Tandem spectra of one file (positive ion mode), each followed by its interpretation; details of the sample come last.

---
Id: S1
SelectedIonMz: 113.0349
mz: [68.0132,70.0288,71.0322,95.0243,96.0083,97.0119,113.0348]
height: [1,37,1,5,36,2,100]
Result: [M+H]+ of C4H4N2O2, probably Uracil, O=c1cc[nH]c(=O)[nH]1. Class: Diazines. Estimated probability 0.80. Retention time: 1.4 min.
Possible structures for C4H4N2O2 [M+H]+ (probability): Uracil, O=c1cc[nH]c(=O)[nH]1, p=0.80 | none of these, p=0.20
Assigned peaks: 113.0348: C4H5N2O2+ precursor | 96.0083: C4H2NO2+ (loss of NH3) | 95.0243: C4H3N2O+ (loss of H2O) | 70.0288: C3H4NO+ (loss of HNCO)

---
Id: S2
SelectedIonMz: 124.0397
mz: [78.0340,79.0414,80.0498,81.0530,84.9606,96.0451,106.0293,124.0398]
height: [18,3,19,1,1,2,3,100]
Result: [M+H]+ of C6H5NO2, probably nicotinic acid, O=C(O)c1cccnc1. Class: Pyridines and derivatives. Estimated probability 0.89. Retention time: 1.5 min.
Possible structures for C6H5NO2 [M+H]+ (probability): nicotinic acid, O=C(O)c1cccnc1, p=0.89 | none of these, p=0.11
Assigned peaks: 124.0398: C6H6NO2+ precursor | 106.0293: C6H4NO+ (loss of H2O) | 96.0451: C5H6NO+ (loss of CO) | 80.0498: C5H6N+ (loss of CO2) | 79.0414: C5H5N+• | 78.0340: C5H4N+ (loss of CH2O2)

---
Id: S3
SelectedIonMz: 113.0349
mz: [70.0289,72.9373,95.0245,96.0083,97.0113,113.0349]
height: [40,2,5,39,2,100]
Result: [M+H]+ of C4H4N2O2, probably Uracil, O=c1cc[nH]c(=O)[nH]1. Class: Diazines. Estimated probability 0.80. Retention time: 1.5 min.
Possible structures for C4H4N2O2 [M+H]+ (probability): Uracil, O=c1cc[nH]c(=O)[nH]1, p=0.80 | none of these, p=0.20
Assigned peaks: 113.0349: C4H5N2O2+ precursor | 96.0083: C4H2NO2+ (loss of NH3) | 95.0245: C4H3N2O+ (loss of H2O) | 70.0289: C3H4NO+ (loss of HNCO)

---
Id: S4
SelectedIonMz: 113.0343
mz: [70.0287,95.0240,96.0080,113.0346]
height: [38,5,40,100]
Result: [M+H]+ of C4H4N2O2, probably Uracil, O=c1cc[nH]c(=O)[nH]1. Class: Diazines. Estimated probability 0.80. Retention time: 1.6 min.
Possible structures for C4H4N2O2 [M+H]+ (probability): Uracil, O=c1cc[nH]c(=O)[nH]1, p=0.80 | none of these, p=0.20
Assigned peaks: 113.0346: C4H5N2O2+ precursor | 96.0080: C4H2NO2+ (loss of NH3) | 95.0240: C4H3N2O+ (loss of H2O) | 70.0287: C3H4NO+ (loss of HNCO)

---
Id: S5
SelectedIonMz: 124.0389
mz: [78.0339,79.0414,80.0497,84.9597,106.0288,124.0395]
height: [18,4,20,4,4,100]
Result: [M+H]+ of C6H5NO2; best candidate, uncertain: nicotinic acid, O=C(O)c1cccnc1. Estimated probability 0.58. Retention time: 1.6 min.
Possible structures for C6H5NO2 [M+H]+ (probability): nicotinic acid, O=C(O)c1cccnc1, p=0.58 | Isonicotinic acid, O=C(O)c1ccncc1, p=0.05 | C=C1N=CC=C1C(=O)O (in silico), p=0.03 | none of these, p=0.34
Assigned peaks: 124.0395: C6H6NO2+ precursor | 106.0288: C6H4NO+ (loss of H2O) | 80.0497: C5H6N+ (loss of CO2) | 79.0414: C5H5N+• | 78.0339: C5H4N+ (loss of CH2O2)

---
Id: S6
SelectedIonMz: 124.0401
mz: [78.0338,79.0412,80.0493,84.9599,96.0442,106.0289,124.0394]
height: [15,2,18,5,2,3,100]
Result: [M+H]+ of C6H5NO2, probably nicotinic acid, O=C(O)c1cccnc1. Class: Pyridines and derivatives. Estimated probability 0.79. Retention time: 1.6 min.
Possible structures for C6H5NO2 [M+H]+ (probability): nicotinic acid, O=C(O)c1cccnc1, p=0.79 | none of these, p=0.21
Assigned peaks: 124.0394: C6H6NO2+ precursor | 106.0289: C6H4NO+ (loss of H2O) | 96.0442: C5H6NO+ (loss of CO) | 80.0493: C5H6N+ (loss of CO2) | 78.0338: C5H4N+ (loss of CH2O2)

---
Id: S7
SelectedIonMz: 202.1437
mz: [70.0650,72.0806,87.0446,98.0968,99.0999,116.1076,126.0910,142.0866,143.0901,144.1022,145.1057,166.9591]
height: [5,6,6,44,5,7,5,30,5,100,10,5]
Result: [M+H]+ of C10H19NO3, probably CC(=O)CC(C)NC(C(=O)O)C(C)C. Class: Carboxylic acids and derivatives. Estimated probability 0.70. Retention time: 2.1 min.
Possible structures for C10H19NO3 [M+H]+ (probability): CC(=O)CC(C)NC(C(=O)O)C(C)C, p=0.70 | none of these, p=0.30
Assigned peaks: 144.1022: C7H14NO2+ from *C(C)NC(C(=O)O)C(C)C | 142.0866: C7H12NO2+ (loss of C3H8O) | 126.0910: C7H12NO+ (loss of C3H8O2) | 116.1076: C6H14NO+ (loss of C4H6O2) | 98.0968: C6H12N+ | 87.0446: C4H7O2+ | 72.0806: C4H10N+ valine immonium | 70.0650: C4H8N+

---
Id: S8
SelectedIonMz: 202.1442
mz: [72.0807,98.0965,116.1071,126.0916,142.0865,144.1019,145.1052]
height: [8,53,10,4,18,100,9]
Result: [M+H]+ of C10H19NO3, probably CC(=O)CC(C)NC(C(=O)O)C(C)C. Class: Carboxylic acids and derivatives. Estimated probability 0.71. Retention time: 2.2 min.
Possible structures for C10H19NO3 [M+H]+ (probability): CC(=O)CC(C)NC(C(=O)O)C(C)C, p=0.71 | none of these, p=0.29
Assigned peaks: 144.1019: C7H14NO2+ from *C(C)NC(C(=O)O)C(C)C | 142.0865: C7H12NO2+ (loss of C3H8O) | 126.0916: C7H12NO+ (loss of C3H8O2) | 116.1071: C6H14NO+ (loss of C4H6O2) | 98.0965: C6H12N+ | 72.0807: C4H10N+ valine immonium

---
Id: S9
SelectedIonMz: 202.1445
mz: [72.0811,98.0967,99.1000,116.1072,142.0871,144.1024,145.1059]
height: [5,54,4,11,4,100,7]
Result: [M+H]+ of C10H19NO3, probably CC(=O)CC(C)NC(C(=O)O)C(C)C. Class: Carboxylic acids and derivatives. Estimated probability 0.72. Retention time: 2.2 min.
Possible structures for C10H19NO3 [M+H]+ (probability): CC(=O)CC(C)NC(C(=O)O)C(C)C, p=0.72 | none of these, p=0.28
Assigned peaks: 144.1024: C7H14NO2+ from *C(C)NC(C(=O)O)C(C)C | 116.1072: C6H14NO+ (loss of C4H6O2) | 98.0967: C6H12N+ | 72.0811: C4H10N+ valine immonium

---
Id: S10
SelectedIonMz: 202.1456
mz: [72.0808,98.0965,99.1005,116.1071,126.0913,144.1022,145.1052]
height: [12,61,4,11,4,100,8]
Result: [M+H]+ of C10H19NO3; best candidate, uncertain: CC(=O)CC(C)NC(C(=O)O)C(C)C. Class: Carboxylic acids and derivatives. This scan alone may not settle the call. Estimated probability 0.64. Retention time: 2.5 min.
Possible structures for C10H19NO3 [M+H]+ (probability): CC(=O)CC(C)NC(C(=O)O)C(C)C, p=0.64 | none of these, p=0.36
Assigned peaks: 144.1022: C7H14NO2+ (loss of C3H6O) | 126.0913: C7H12NO+ (loss of C3H8O2) | 116.1071: C6H14NO+ (loss of C4H6O2) | 98.0965: C6H12N+ | 72.0808: C4H10N+

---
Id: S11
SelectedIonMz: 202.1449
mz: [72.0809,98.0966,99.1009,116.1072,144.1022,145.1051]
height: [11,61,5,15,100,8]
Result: [M+H]+ of C10H19NO3, probably CC(=O)CC(C)NC(C(=O)O)C(C)C. Class: Carboxylic acids and derivatives. Estimated probability 0.72. Retention time: 2.5 min.
Possible structures for C10H19NO3 [M+H]+ (probability): CC(=O)CC(C)NC(C(=O)O)C(C)C, p=0.72 | none of these, p=0.28
Assigned peaks: 144.1022: C7H14NO2+ from *C(C)NC(C(=O)O)C(C)C | 116.1072: C6H14NO+ (loss of C4H6O2) | 98.0966: C6H12N+ | 72.0809: C4H10N+ valine immonium

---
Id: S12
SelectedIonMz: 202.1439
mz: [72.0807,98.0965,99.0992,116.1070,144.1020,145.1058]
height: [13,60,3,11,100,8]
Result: [M+H]+ of C10H19NO3, probably CC(=O)CC(C)NC(C(=O)O)C(C)C. Class: Carboxylic acids and derivatives. Estimated probability 0.72. Retention time: 2.5 min.
Possible structures for C10H19NO3 [M+H]+ (probability): CC(=O)CC(C)NC(C(=O)O)C(C)C, p=0.72 | none of these, p=0.28
Assigned peaks: 144.1020: C7H14NO2+ from *C(C)NC(C(=O)O)C(C)C | 116.1070: C6H14NO+ (loss of C4H6O2) | 98.0965: C6H12N+ | 72.0807: C4H10N+ valine immonium

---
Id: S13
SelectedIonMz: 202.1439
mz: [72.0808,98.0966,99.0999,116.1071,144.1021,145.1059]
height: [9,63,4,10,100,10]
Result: [M+H]+ of C10H19NO3, probably CC(=O)CC(C)NC(C(=O)O)C(C)C. Class: Carboxylic acids and derivatives. Estimated probability 0.72. Retention time: 2.6 min.
Possible structures for C10H19NO3 [M+H]+ (probability): CC(=O)CC(C)NC(C(=O)O)C(C)C, p=0.72 | none of these, p=0.28
Assigned peaks: 144.1021: C7H14NO2+ from *C(C)NC(C(=O)O)C(C)C | 116.1071: C6H14NO+ (loss of C4H6O2) | 98.0966: C6H12N+ | 72.0808: C4H10N+ valine immonium

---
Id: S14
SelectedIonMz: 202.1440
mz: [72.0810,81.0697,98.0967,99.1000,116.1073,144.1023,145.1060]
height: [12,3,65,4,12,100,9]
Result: [M+H]+ of C10H19NO3, probably CC(=O)CC(C)NC(C(=O)O)C(C)C. Class: Carboxylic acids and derivatives. Estimated probability 0.72. Retention time: 2.6 min.
Possible structures for C10H19NO3 [M+H]+ (probability): CC(=O)CC(C)NC(C(=O)O)C(C)C, p=0.72 | none of these, p=0.28
Assigned peaks: 144.1023: C7H14NO2+ from *C(C)NC(C(=O)O)C(C)C | 116.1073: C6H14NO+ (loss of C4H6O2) | 98.0967: C6H12N+ | 72.0810: C4H10N+ valine immonium

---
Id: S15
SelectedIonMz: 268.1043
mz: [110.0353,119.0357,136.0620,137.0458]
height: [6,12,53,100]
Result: [M+H]+ of C10H13N5O4; best candidate, uncertain: Adenosine, Nc1ncnc2c1ncn2C1OC(CO)C(O)C1O. Class: Purine nucleosides. Estimated probability 0.66. Retention time: 2.6 min.
Possible structures for C10H13N5O4 [M+H]+ (probability): Adenosine, Nc1ncnc2c1ncn2C1OC(CO)C(O)C1O, p=0.66 | none of these, p=0.34
Assigned peaks: 137.0458: C5H5N4O+ | 136.0620: C5H6N5+ | 119.0357: C5H3N4+ | 110.0353: C4H4N3O+

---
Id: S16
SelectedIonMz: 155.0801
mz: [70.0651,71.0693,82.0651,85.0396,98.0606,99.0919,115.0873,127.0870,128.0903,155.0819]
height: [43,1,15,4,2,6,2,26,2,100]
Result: By mass alone: 99.0919 C5H11N2+, 85.0396 C3H5N2O+, 82.0651 C5H8N+, 70.0651 C4H8N+. Possible markers: 70.0651 (proline immonium). No formula scored well. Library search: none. Retention time: 2.8 min.

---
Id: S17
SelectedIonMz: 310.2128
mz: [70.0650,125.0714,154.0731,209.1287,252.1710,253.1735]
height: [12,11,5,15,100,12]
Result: Candidate ion formulas, none certain: C16H28N3O3+, score 0.82. If right, neutral C16H27N3O3, [M+H]+. If C16H28N3O3+: assigned ions: 252.1710 C13H22N3O2+, 209.1287 C11H17N2O2+, 125.0714 C6H9N2O+, 70.0650 C4H8N+. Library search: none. Retention time: 6.0 min.

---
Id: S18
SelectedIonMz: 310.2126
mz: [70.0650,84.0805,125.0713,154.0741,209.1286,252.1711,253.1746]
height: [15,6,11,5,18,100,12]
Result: Candidate ion formulas, none certain: C16H28N3O3+, score 0.82. If right, neutral C16H27N3O3, [M+H]+. If C16H28N3O3+: fragment formulas: 252.1711 C13H22N3O2+, 209.1286 C11H17N2O2+, 125.0713 C6H9N2O+, 84.0805 C5H10N+, 70.0650 C4H8N+. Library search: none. Retention time: 6.0 min.

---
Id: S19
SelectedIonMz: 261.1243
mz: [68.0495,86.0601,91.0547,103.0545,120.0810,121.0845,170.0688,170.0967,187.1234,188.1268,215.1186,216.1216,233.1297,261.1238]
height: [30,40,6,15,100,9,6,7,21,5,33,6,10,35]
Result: Likely cyclo(-L-Phe-D-6-Hyp), O=C1C(Cc2ccccc2)N=C(O)C2(O)CCCN12 or a close isomer (C14H16N2O3, [M+H]+). Class: Carboxylic acids and derivatives. Estimated probability 0.72. Retention time: 7.3 min.
Possible structures for C14H16N2O3 [M+H]+ (probability): cyclo(Phe-4-Hyp), O=C1C(Cc2ccccc2)N=C(O)C2CC(O)CN12, p=0.30 | cyclo(-L-Phe-D-6-Hyp), O=C1C(Cc2ccccc2)N=C(O)C2(O)CCCN12, p=0.22 | O=C1NC(Cc2ccccc2)C(=O)N2CCC(O)C12, p=0.08 | 3S-hydroxylcyclo(S-Pro-S-Phe), O=C1NC(Cc2ccccc2)C(=O)N2C(O)CCC12, p=0.06 | none of these, p=0.34
Assigned peaks: 261.1238: C14H17N2O3+ precursor | 233.1297: C13H17N2O2+ (loss of CO) | 215.1186: C13H15N2O+ (loss of CH2O2) | 187.1234: C12H15N2+ (loss of C2H2O3) | 170.0967: C12H12N+ (loss of C2H5NO3) | 120.0810: C8H10N+ | 103.0545: C8H7+ | 91.0547: C7H7+ | 86.0601: C4H8NO+ | 68.0495: C4H6N+

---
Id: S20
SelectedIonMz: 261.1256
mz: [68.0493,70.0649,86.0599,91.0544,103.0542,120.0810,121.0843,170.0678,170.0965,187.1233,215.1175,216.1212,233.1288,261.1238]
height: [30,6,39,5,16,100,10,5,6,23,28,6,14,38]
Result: Likely cyclo(-L-Phe-D-6-Hyp), O=C1C(Cc2ccccc2)N=C(O)C2(O)CCCN12 or a close isomer (C14H16N2O3, [M+H]+). Class: Carboxylic acids and derivatives. Estimated probability 0.72. Retention time: 7.4 min.
Possible structures for C14H16N2O3 [M+H]+ (probability): cyclo(Phe-4-Hyp), O=C1C(Cc2ccccc2)N=C(O)C2CC(O)CN12, p=0.30 | cyclo(-L-Phe-D-6-Hyp), O=C1C(Cc2ccccc2)N=C(O)C2(O)CCCN12, p=0.22 | O=C1NC(Cc2ccccc2)C(=O)N2CCC(O)C12, p=0.08 | 3S-hydroxylcyclo(S-Pro-S-Phe), O=C1NC(Cc2ccccc2)C(=O)N2C(O)CCC12, p=0.06 | none of these, p=0.34
Assigned peaks: 261.1238: C14H17N2O3+ precursor | 233.1288: C13H17N2O2+ (loss of CO) | 215.1175: C13H15N2O+ (loss of CH2O2) | 187.1233: C12H15N2+ (loss of C2H2O3) | 170.0965: C12H12N+ (loss of C2H5NO3) | 120.0810: C8H10N+ | 103.0542: C8H7+ | 91.0544: C7H7+ | 86.0599: C4H8NO+ | 70.0649: C4H8N+ | 68.0493: C4H6N+

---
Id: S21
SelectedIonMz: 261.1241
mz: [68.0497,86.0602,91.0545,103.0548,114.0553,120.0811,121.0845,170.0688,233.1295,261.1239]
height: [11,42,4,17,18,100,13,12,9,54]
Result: [M+H]+ of C14H16N2O3, probably cyclo(Phe-4-Hyp), O=C1C(Cc2ccccc2)N=C(O)C2CC(O)CN12. Class: Carboxylic acids and derivatives. Estimated probability 0.72. Retention time: 7.5 min.
Possible structures for C14H16N2O3 [M+H]+ (probability): cyclo(Phe-4-Hyp), O=C1C(Cc2ccccc2)N=C(O)C2CC(O)CN12, p=0.72 | cyclo(-L-Phe-D-6-Hyp), O=C1C(Cc2ccccc2)N=C(O)C2(O)CCCN12, p=0.10 | none of these, p=0.18
Assigned peaks: 261.1239: C14H17N2O3+ precursor | 233.1295: C13H17N2O2+ (loss of CO) | 170.0688: C7H10N2O3+• | 120.0811: C8H10N+ phenylalanine immonium | 114.0553: C5H8NO2+ | 103.0548: C8H7+ | 86.0602: C4H8NO+ | 68.0497: C4H6N+

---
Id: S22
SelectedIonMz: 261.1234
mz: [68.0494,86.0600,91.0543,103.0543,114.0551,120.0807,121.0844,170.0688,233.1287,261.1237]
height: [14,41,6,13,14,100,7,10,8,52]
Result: [M+H]+ of C14H16N2O3, probably cyclo(Phe-4-Hyp), O=C1C(Cc2ccccc2)N=C(O)C2CC(O)CN12. Class: Carboxylic acids and derivatives. Estimated probability 0.72. Retention time: 7.6 min.
Possible structures for C14H16N2O3 [M+H]+ (probability): cyclo(Phe-4-Hyp), O=C1C(Cc2ccccc2)N=C(O)C2CC(O)CN12, p=0.72 | cyclo(-L-Phe-D-6-Hyp), O=C1C(Cc2ccccc2)N=C(O)C2(O)CCCN12, p=0.10 | none of these, p=0.18
Assigned peaks: 261.1237: C14H17N2O3+ precursor | 233.1287: C13H17N2O2+ (loss of CO) | 120.0807: C8H10N+ phenylalanine immonium | 114.0551: C5H8NO2+ | 103.0543: C8H7+ | 91.0543: C7H7+ benzyl/tropylium | 86.0600: C4H8NO+ | 68.0494: C4H6N+

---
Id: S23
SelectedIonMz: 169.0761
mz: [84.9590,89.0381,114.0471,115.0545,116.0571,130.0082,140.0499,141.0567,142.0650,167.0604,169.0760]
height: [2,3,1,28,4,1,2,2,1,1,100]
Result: [M+H]+ of C11H8N2; best candidate, uncertain: Norharman, c1ccc2c(c1)[nH]c1cnccc12. Class: Indoles and derivatives. Estimated probability 0.59. Retention time: 7.6 min.
Possible structures for C11H8N2 [M+H]+ (probability): Norharman, c1ccc2c(c1)[nH]c1cnccc12, p=0.59 | 5-Carboline, c1ccc2c(c1)[nH]c1ccncc12, p=0.05 | none of these, p=0.36
Assigned peaks: 169.0760: C11H9N2+ precursor | 142.0650: C10H8N+ (loss of HCN) | 140.0499: C10H6N+ (loss of CH3N) | 115.0545: C9H7+ (loss of C2H2N2) | 89.0381: C7H5+ (loss of C4H4N2)

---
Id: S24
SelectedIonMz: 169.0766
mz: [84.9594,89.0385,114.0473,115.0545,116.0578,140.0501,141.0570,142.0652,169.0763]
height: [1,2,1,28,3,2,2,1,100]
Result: [M+H]+ of C11H8N2; best candidate, uncertain: Norharman, c1ccc2c(c1)[nH]c1cnccc12. Class: Indoles and derivatives. Estimated probability 0.59. Retention time: 7.6 min.
Possible structures for C11H8N2 [M+H]+ (probability): Norharman, c1ccc2c(c1)[nH]c1cnccc12, p=0.59 | 5-Carboline, c1ccc2c(c1)[nH]c1ccncc12, p=0.05 | none of these, p=0.36
Assigned peaks: 169.0763: C11H9N2+ precursor | 142.0652: C10H8N+ (loss of HCN) | 140.0501: C10H6N+ (loss of CH3N) | 115.0545: C9H7+ (loss of C2H2N2) | 89.0385: C7H5+ (loss of C4H4N2)

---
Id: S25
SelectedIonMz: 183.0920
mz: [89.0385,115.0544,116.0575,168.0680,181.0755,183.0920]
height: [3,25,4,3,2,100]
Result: [M+H]+ of C12H10N2, probably Harman, Cc1nccc2c1[nH]c1ccccc12. Estimated probability 0.74. Retention time: 8.1 min.
Possible structures for C12H10N2 [M+H]+ (probability): Harman, Cc1nccc2c1[nH]c1ccccc12, p=0.74 | none of these, p=0.26
Assigned peaks: 183.0920: C12H11N2+ precursor | 168.0680: C11H8N2+• | 115.0544: C9H7+ (loss of C3H4N2) | 89.0385: C7H5+ (loss of C5H6N2)

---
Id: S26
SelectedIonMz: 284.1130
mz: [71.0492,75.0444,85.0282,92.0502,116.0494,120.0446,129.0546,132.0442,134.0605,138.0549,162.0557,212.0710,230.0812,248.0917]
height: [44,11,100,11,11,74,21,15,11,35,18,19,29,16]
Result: [M+H]+ of C13H17NO6; a weak lead is 1-O-(2-aminobenzoyl)-rhamnoside, CC1OC(OC(=O)c2ccccc2N)C(O)C(O)C1O or something close to it. Estimated probability 0.50. Retention time: 8.3 min.
Possible structures for C13H17NO6 [M+H]+ (probability): 1-O-(2-aminobenzoyl)-rhamnoside, CC1OC(OC(=O)c2ccccc2N)C(O)C(O)C1O, p=0.31 | 2-[(3,4,5-trihydroxy-6-methyloxan-2-yl)amino]benzoic acid, CC1OC(Nc2ccccc2C(=O)O)C(O)C(O)C1O, p=0.19 | none of these, p=0.50
Assigned peaks: 248.0917: C13H14NO4+ (loss of 2 H2O) | 230.0812: C13H12NO3+ (loss of 3 H2O) | 212.0710: C13H10NO2+ (loss of H8O4) | 162.0557: C9H8NO2+ | 138.0549: C7H8NO2+ | 134.0605: C8H8NO+ | 132.0442: C8H6NO+ | 129.0546: C6H9O3+ | 120.0446: C7H6NO+ | 116.0494: C8H6N+ | 92.0502: C6H6N+ | 85.0282: C4H5O2+ | 75.0444: C3H7O2+ | 71.0492: C4H7O+

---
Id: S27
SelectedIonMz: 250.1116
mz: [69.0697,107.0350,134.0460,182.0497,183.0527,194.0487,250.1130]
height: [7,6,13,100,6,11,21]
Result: [M+H]+ of C11H15N5S; best candidate, uncertain: N-(3-methylbut-2-enyl)-2-methylsulfanyl-7H-purin-6-amine, CSc1nc(NCC=C(C)C)c2[nH]cnc2n1. Estimated probability 0.58. Retention time: 11.3 min.
Possible structures for C11H15N5S [M+H]+ (probability): N-(3-methylbut-2-enyl)-2-methylsulfanyl-7H-purin-6-amine, CSc1nc(NCC=C(C)C)c2[nH]cnc2n1, p=0.58 | none of these, p=0.42
Assigned peaks: 250.1130: C11H16N5S+ precursor | 194.0487: C7H8N5S+ (loss of C4H8) | 182.0497: C6H8N5S+ (loss of C5H8) | 134.0460: C5H4N5+ | 107.0350: C4H3N4+ | 69.0697: C5H9+

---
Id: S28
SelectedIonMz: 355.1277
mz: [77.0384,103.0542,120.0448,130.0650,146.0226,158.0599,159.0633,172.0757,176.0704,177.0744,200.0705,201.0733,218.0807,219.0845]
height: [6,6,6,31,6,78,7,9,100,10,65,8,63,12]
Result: By mass alone: 130.0650 C9H8N+, 103.0542 C8H7+, 77.0384 C6H5+. Possible markers: 130.0650 (indole methylene). No formula scored well. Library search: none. Retention time: 11.9 min.

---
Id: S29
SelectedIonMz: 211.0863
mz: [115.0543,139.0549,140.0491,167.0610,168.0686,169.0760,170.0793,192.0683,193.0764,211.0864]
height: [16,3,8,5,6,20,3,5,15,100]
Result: [M+H]+ of C13H10N2O; a weak lead is 1-acetyl beta carboline, CC(=O)c1nccc2c1[nH]c1ccccc12 or something close to it. Estimated probability 0.58. Retention time: 12.0 min.
Possible structures for C13H10N2O [M+H]+ (probability): 1-acetyl beta carboline, CC(=O)c1nccc2c1[nH]c1ccccc12, p=0.48 | 1-(1H-perimidin-2-yl)ethanone, CC(=O)C1=Nc2cccc3cccc(c23)N1, p=0.06 | 1-(9H-pyrido[3,4-b]indol-4-yl)ethanone, CC(=O)c1cncc2[nH]c3ccccc3c12, p=0.03 | none of these, p=0.43
Assigned peaks: 211.0864: C13H11N2O+ precursor | 193.0764: C13H9N2+ (loss of H2O) | 192.0683: C13H8N2+• | 169.0760: C11H9N2+ (loss of C2H2O) | 168.0686: C11H8N2+• | 167.0610: C11H7N2+ (loss of C2H4O) | 140.0491: C10H6N+ (loss of C3H5NO) | 139.0549: C11H7+ (loss of C2H4N2O) | 115.0543: C9H7+ (loss of C4H4N2O)

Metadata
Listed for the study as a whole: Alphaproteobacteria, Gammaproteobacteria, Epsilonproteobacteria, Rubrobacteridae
MS platform: maXis
Study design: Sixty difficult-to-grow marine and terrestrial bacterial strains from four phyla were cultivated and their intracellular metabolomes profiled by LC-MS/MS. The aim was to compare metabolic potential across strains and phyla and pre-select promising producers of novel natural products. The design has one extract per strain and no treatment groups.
Sample metadata: extract: acetone extract of biomass; method: C18 reversed phase, positive ESI, maXis QToF; material: bacterial cells
Project: A metabolomics toolbox to assess and compare the metabolic potential of unexplored recalcitrant bacteria
